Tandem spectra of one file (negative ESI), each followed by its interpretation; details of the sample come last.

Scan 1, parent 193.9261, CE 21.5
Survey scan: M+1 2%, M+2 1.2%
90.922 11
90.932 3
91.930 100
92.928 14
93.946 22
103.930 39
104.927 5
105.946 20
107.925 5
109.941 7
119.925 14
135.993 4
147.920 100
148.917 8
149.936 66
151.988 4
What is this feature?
Likely inorganic or metal-containing ion. Confidence 0.80. tR 445 s.

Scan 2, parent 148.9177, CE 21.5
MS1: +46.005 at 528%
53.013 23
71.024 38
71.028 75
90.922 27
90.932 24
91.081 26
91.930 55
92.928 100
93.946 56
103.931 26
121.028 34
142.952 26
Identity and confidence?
Likely inorganic or metal-containing ion. Confidence 0.80. tR 447 s.

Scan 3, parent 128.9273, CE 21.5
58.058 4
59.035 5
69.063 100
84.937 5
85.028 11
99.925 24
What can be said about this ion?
Likely inorganic or metal-containing ion. A better scan would help confirm this. Confidence 0.78. The spectrum may be mixed. tR 447 s.

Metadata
Source: Solanum lycopersicum
Mass spectrometer: Thermo Q Exactive Plus Orbitrap
Sample: treatment: hypoxia (48 h waterlogging); method: C30 reversed phase, negative mode; strain: Moneymaker; extract: isopropanol/chloroform/methanol lipid extraction; material: roots; chromatography: Reversed phase; Thermo Accucore C30 (150 x 2.1mm,2.6um)
Project: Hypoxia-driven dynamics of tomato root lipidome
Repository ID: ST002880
